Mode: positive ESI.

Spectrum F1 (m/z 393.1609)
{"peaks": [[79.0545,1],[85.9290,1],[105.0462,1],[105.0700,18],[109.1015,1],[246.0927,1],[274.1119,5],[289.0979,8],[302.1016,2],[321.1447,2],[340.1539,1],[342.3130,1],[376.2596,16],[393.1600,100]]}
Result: Fragments with one fitting formula: 109.1015 C8H13+, 105.0700 C8H9+, 79.0545 C6H7+. Eluted at 4.3 min.

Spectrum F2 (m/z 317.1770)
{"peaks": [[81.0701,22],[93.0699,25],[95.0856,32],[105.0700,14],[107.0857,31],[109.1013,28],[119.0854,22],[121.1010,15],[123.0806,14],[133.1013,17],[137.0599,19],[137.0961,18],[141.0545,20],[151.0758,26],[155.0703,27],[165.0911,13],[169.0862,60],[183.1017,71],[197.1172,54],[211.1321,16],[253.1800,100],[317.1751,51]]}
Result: Fragments with one fitting formula: 155.0703 C8H11O3+, 109.1013 C8H13+, 107.0857 C8H11+, 95.0856 C7H11+, 93.0699 C7H9+. Eluted at 4.3 min.

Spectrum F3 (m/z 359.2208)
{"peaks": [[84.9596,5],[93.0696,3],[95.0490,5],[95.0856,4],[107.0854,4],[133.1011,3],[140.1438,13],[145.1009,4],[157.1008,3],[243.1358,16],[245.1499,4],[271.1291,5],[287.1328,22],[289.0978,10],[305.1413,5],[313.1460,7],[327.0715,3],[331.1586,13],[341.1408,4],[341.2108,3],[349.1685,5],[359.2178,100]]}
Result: Mass differences fit H2O to 341.2108. Fragments with one fitting formula: 145.1009 C11H13+, 140.1438 C9H18N+, 133.1011 C10H13+, 107.0854 C8H11+, 95.0856 C7H11+. Eluted at 4.4 min.

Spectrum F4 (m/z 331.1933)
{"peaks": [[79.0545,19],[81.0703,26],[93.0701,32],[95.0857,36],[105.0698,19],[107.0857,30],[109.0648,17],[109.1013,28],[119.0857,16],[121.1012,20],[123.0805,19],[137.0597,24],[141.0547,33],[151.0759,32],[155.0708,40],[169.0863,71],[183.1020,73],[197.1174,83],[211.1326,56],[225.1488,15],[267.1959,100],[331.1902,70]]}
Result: Ranked ion formulas (unconfirmed): C17H31O4S+ 0.33. Fragments with one fitting formula: 155.0708 C8H11O3+, 141.0547 C7H9O3+, 107.0857 C8H11+, 95.0857 C7H11+, 93.0701 C7H9+. Eluted at 4.4 min.

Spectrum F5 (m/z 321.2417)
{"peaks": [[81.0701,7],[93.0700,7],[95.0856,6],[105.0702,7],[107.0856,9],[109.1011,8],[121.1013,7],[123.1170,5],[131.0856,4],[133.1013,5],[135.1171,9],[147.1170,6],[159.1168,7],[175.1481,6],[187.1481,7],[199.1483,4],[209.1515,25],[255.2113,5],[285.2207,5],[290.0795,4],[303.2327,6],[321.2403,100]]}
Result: Mass differences fit 2 H2O to 285.2207. Fragments with one fitting formula: 159.1168 C12H15+, 135.1171 C10H15+, 109.1011 C8H13+, 107.0856 C8H11+, 105.0702 C8H9+. Eluted at 4.5 min.

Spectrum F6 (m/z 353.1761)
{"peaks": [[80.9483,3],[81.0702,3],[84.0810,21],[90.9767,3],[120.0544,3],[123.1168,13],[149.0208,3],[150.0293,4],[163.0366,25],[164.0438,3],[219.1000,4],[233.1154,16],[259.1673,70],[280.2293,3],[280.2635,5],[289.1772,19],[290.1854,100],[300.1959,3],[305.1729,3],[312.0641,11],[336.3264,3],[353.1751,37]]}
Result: Fragments with one fitting formula: 123.1168 C9H15+, 84.0810 C5H10N+. Often a marker: 84.0810 (lysine or pipecolate immonium); isomers are possible. Eluted at 4.5 min.

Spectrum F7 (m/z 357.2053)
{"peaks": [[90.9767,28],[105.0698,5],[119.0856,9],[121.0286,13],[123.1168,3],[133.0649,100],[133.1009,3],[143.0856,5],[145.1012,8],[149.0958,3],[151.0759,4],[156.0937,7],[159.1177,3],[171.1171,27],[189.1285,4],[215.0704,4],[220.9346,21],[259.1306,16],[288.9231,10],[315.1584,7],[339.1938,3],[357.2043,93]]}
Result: Fragments with one fitting formula: 171.1171 C13H15+, 145.1012 C11H13+, 143.0856 C11H11+, 119.0856 C9H11+. Eluted at 4.5 min.

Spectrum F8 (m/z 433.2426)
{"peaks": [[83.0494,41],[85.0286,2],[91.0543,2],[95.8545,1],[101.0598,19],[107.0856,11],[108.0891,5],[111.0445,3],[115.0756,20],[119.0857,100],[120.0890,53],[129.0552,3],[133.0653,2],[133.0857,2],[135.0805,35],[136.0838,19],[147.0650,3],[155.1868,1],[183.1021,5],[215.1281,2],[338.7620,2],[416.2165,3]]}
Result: C21H37O9+; most likely C21H36O9 as [M+H]+. No structure assigned. Another ion of the same compound would help confirm this. Eluted at 4.6 min.

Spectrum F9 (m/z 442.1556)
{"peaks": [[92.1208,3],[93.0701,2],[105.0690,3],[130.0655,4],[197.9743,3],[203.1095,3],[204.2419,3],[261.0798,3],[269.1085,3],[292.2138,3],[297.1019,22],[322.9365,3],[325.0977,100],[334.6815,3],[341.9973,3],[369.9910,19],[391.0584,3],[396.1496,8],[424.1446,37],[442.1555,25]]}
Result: Main product ions: 424.1446 C29H18N3O+, 325.0977 C21H13N2O2+, 297.1019 C20H13N2O+. Best ion formula, uncertain: C29H20N3O2+. Eluted at 4.6 min.
Ranked candidates for C29H19N3O2 [M+H]+: 0.29 Malasseziacitrin, O=C1OC2C(=C1c1c[nH]c3ccccc13)c1c([nH]c3ccccc13)C2c1c[nH]c2ccccc12 | 0.71 none of these

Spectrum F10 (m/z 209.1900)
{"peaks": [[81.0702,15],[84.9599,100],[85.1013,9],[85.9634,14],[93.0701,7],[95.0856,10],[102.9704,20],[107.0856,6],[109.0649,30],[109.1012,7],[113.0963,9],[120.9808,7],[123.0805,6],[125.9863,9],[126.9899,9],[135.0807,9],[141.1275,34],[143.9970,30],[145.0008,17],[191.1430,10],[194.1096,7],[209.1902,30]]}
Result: Best ion formula, uncertain: C14H25O+. Much of the strong signal is not assigned to this ion. Eluted at 4.7 min.

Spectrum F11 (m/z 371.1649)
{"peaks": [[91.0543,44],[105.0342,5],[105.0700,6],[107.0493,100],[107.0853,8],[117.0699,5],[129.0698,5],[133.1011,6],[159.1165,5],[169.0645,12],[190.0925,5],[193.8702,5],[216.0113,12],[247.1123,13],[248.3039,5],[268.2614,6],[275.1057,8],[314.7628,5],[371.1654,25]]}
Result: Best ion formula, uncertain: C25H23O3+. Eluted at 4.7 min.

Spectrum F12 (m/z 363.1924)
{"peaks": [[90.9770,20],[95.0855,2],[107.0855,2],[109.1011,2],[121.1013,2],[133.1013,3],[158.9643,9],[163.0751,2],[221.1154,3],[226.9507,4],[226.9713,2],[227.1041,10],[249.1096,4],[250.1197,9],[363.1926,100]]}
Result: Fragments with one fitting formula: 133.1013 C10H13+, 121.1013 C9H13+, 109.1011 C8H13+, 107.0855 C8H11+, 95.0855 C7H11+. Eluted at 4.7 min.

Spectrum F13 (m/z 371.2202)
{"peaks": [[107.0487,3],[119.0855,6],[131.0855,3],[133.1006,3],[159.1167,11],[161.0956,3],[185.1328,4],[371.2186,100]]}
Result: Main product ions: 159.1167 C12H15+, 119.0855 C9H11+. Best ion formula, uncertain: C21H32NaO4+. Eluted at 4.7 min.

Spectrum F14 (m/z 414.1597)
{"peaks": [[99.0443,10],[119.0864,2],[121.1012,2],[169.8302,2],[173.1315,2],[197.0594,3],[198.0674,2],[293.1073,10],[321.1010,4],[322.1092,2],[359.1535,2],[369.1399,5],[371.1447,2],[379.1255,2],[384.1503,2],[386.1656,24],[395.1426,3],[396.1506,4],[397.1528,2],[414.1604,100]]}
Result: Ranked ion formulas (unconfirmed): C19H30NO5P2+ 0.20. Mass differences fit CO to 386.1656. Fragments with one fitting formula: 121.1012 C9H13+, 99.0443 C5H7O2+. Eluted at 4.8 min.

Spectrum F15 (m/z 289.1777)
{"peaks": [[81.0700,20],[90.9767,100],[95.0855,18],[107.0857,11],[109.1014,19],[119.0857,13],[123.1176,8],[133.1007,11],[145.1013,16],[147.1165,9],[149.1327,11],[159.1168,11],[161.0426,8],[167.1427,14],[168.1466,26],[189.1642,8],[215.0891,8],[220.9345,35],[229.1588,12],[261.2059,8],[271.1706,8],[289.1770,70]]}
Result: Composition C16H26NaO3+; not identified further. Another ion of the same compound would help confirm this. Eluted at 4.8 min.

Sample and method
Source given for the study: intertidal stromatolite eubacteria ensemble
MS platform: Q Exactive
Preparation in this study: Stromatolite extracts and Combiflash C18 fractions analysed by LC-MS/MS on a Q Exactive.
Run details: setting: intertidal pool
Data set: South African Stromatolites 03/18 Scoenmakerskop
